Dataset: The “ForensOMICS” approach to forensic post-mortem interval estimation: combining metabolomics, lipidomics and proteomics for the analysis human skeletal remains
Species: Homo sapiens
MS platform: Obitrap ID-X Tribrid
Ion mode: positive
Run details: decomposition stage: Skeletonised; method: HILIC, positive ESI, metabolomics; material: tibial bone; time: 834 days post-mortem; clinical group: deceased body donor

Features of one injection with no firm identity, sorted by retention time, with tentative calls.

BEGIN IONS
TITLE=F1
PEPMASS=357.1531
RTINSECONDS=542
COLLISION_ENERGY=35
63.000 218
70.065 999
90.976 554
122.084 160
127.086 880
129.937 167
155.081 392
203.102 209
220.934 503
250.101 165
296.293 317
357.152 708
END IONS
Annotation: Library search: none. Formula: undetermined. The spectrum may be mixed.

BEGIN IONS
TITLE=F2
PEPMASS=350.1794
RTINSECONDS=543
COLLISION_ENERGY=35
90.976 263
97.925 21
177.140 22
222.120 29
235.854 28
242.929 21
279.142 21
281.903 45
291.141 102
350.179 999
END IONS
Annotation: Tentative composition C14H25N5NaO4+. This ion alone may not settle the call.

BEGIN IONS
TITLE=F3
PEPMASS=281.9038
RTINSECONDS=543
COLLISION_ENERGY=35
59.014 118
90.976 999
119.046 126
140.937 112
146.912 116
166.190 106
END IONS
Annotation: Reads as inorganic or metal-containing ion. (p = 0.65)

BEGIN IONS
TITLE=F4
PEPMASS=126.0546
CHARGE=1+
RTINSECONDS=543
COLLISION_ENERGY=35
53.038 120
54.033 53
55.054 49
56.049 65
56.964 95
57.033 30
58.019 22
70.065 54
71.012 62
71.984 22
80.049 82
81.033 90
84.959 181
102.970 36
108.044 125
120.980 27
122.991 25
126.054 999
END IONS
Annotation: Ion C6H8NO2+, likely [M+H]+ of C6H7NO2; structure open. (p = 0.79).
Ranked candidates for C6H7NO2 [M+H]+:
  0.09 7-methyl-4H-1,4-oxazepin-5-one, CC1=CC(=O)NC=CO1
  0.06 2-methyl-4H-1,4-oxazepin-5-one, CC1=CNC(=O)C=CO1
  0.04 Cc1occc(=O)c1N (in silico)
  0.03 2-methyl-1,4-oxazepin-6-ol, CC1=CN=CC(O)=CO1
  0.03 Cc1c(N)occc1=O (in silico)
  0.75 none of these
Peak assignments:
  m/z 53.038 C4H5+ (C2H3NO2 lost)
  m/z 54.033 C3H4N+ (C3H4O2 lost)
  m/z 55.054 C4H7+ (C2HNO2 lost)
  m/z 56.049 C3H6N+ (C3H2O2 lost)
  m/z 57.033 C3H5O+ (C3H3NO lost)
  m/z 70.065 C4H8N+ (C2O2 lost)
  m/z 71.012 C3H3O2+ (C3H5N lost)
  m/z 80.049 C5H6N+ (CH2O2 lost)
  m/z 81.033 C5H5O+ (CH3NO lost)
  m/z 108.044 C6H6NO+ (H2O lost)
  m/z 126.054 C6H8NO2+ (precursor)

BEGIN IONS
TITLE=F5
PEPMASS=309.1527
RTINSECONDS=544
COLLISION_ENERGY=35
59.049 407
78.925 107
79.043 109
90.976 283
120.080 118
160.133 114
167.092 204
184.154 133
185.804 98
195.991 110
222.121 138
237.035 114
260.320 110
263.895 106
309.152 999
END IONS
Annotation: Tentative composition C12H22N4NaO4+. A better scan would help confirm this.

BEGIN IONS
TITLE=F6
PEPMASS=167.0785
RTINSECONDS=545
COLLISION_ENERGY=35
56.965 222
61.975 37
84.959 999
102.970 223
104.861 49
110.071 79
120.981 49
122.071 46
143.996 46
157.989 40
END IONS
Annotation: Reads as inorganic or metal-containing ion. (p = 0.80) The spectrum may be mixed.

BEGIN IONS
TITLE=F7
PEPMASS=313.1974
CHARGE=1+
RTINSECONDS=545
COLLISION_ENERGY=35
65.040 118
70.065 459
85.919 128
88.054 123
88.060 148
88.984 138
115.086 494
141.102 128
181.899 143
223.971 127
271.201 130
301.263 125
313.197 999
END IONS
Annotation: Composition C13H25N6O3+; not identified further. A better scan would help confirm this.

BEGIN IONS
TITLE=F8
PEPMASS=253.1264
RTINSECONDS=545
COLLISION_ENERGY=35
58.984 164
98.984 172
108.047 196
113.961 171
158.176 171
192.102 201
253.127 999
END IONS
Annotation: Composition C9H18N4NaO3+; not identified further. This ion alone may not settle the call.

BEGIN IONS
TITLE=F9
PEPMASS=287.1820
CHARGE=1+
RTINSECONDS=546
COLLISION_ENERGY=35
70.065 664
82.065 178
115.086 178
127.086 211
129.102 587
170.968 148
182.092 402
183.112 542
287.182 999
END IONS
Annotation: Tentative composition C11H23N6O3+. This ion alone may not settle the call. (p = 0.79).
Peak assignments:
  m/z 70.065 C4H8N+
  m/z 82.065 C5H8N+
  m/z 115.086 C5H11N2O+
  m/z 127.086 C6H11N2O+
  m/z 129.102 C6H13N2O+
  m/z 182.092 C8H12N3O2+
  m/z 183.112 C9H15N2O2+
  m/z 287.182 C11H23N6O3+ (precursor)

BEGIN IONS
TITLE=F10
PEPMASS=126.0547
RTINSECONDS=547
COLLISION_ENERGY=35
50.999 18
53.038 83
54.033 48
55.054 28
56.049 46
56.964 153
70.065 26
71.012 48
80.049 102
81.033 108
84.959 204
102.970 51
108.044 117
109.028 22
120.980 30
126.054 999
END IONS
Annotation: Ion C6H8NO2+, likely [M+H]+ of C6H7NO2; structure open. (p = 0.80).
Ranked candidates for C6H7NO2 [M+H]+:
  0.09 7-methyl-4H-1,4-oxazepin-5-one, CC1=CC(=O)NC=CO1
  0.06 2-methyl-4H-1,4-oxazepin-5-one, CC1=CNC(=O)C=CO1
  0.04 Cc1occc(=O)c1N (in silico)
  0.03 2-methyl-1,4-oxazepin-6-ol, CC1=CN=CC(O)=CO1
  0.03 Cc1c(N)occc1=O (in silico)
  0.75 none of these
Peak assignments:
  m/z 53.038 C4H5+ (C2H3NO2 lost)
  m/z 54.033 C3H4N+ (C3H4O2 lost)
  m/z 55.054 C4H7+ (C2HNO2 lost)
  m/z 56.049 C3H6N+ (C3H2O2 lost)
  m/z 70.065 C4H8N+ (C2O2 lost)
  m/z 71.012 C3H3O2+ (C3H5N lost)
  m/z 80.049 C5H6N+ (CH2O2 lost)
  m/z 81.033 C5H5O+ (CH3NO lost)
  m/z 108.044 C6H6NO+ (H2O lost)
  m/z 109.028 C6H5O2+ (NH3 lost)
  m/z 126.054 C6H8NO2+ (precursor)

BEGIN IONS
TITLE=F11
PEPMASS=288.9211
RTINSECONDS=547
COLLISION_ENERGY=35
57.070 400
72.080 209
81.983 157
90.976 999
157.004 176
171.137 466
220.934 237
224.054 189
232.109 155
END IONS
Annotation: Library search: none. Formula: undetermined.

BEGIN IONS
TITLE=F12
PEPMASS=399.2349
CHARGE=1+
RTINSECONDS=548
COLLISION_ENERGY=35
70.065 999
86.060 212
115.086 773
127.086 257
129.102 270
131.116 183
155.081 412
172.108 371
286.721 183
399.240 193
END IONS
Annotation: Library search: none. Formula: undetermined.

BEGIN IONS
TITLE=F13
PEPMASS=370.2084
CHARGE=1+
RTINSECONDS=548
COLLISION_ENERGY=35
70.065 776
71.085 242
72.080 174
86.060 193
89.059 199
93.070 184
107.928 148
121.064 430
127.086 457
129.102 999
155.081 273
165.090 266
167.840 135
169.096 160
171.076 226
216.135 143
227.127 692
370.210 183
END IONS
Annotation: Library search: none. Formula: undetermined.

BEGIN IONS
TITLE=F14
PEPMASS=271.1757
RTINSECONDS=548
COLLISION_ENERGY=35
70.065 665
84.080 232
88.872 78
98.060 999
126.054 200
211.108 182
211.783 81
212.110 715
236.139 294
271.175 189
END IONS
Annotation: Ion C12H23N4O3+, likely [M+H]+ of C12H22N4O3; structure open. (p = 0.80).
Ranked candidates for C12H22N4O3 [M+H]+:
  0.20 NCCCCC(NC(=O)C1CCCN1C=O)C(N)=O (in silico)
  0.80 none of these
Peak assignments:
  m/z 70.065 C4H8N+
  m/z 84.080 C5H10N+
  m/z 98.060 C5H8NO+
  m/z 126.054 C6H8NO2+
  m/z 211.108 C10H15N2O3+ (C2H8N2 lost)
  m/z 236.139 C12H18N3O2+ (H2O + NH3 lost)
  m/z 271.175 C12H23N4O3+ (precursor)

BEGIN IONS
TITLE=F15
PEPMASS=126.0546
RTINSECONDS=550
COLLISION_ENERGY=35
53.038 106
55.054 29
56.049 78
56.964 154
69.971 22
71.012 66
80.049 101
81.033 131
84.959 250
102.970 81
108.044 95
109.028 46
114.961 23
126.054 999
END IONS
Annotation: Ion C6H8NO2+, likely [M+H]+ of C6H7NO2; structure open. (p = 0.79).
Ranked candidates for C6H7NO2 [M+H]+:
  0.09 7-methyl-4H-1,4-oxazepin-5-one, CC1=CC(=O)NC=CO1
  0.06 2-methyl-4H-1,4-oxazepin-5-one, CC1=CNC(=O)C=CO1
  0.04 Cc1occc(=O)c1N (in silico)
  0.03 2-methyl-1,4-oxazepin-6-ol, CC1=CN=CC(O)=CO1
  0.03 Cc1c(N)occc1=O (in silico)
  0.75 none of these
Peak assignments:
  m/z 53.038 C4H5+ (C2H3NO2 lost)
  m/z 55.054 C4H7+ (C2HNO2 lost)
  m/z 56.049 C3H6N+ (C3H2O2 lost)
  m/z 71.012 C3H3O2+ (C3H5N lost)
  m/z 80.049 C5H6N+ (CH2O2 lost)
  m/z 81.033 C5H5O+ (CH3NO lost)
  m/z 108.044 C6H6NO+ (H2O lost)
  m/z 109.028 C6H5O2+ (NH3 lost)
  m/z 126.054 C6H8NO2+ (precursor)

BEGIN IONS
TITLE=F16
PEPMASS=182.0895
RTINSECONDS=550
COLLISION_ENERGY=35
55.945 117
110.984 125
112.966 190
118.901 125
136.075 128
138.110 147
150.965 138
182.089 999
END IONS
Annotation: Composition C6H13N3NaO2+; not identified further. This ion alone may not settle the call.

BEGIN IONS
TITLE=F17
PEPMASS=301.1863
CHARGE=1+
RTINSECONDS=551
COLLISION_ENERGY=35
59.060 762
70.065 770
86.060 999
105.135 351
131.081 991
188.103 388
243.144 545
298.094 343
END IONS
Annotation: Tentative composition C13H25N4O4+. Class: Carboxylic acids and derivatives. (p = 0.80) The spectrum may be mixed.
Peak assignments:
  m/z 59.060 C2H7N2+
  m/z 70.065 C4H8N+
  m/z 86.060 C4H8NO+
  m/z 131.081 C5H11N2O2+
  m/z 188.103 C7H14N3O3+
  m/z 243.144 C10H19N4O3+ (C3H6O lost)

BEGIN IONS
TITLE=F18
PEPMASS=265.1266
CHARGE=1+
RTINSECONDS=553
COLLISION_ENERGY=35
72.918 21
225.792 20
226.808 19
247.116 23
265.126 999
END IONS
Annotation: Composition C10H18N4NaO3+; not identified further. This ion alone may not settle the call.

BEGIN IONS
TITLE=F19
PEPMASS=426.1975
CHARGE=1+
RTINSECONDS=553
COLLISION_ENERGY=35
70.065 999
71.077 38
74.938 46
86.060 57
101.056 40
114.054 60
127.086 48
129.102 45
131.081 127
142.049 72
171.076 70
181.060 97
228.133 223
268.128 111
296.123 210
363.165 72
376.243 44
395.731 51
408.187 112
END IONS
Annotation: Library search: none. Formula: undetermined. Precursor loses H2O to 408.187.
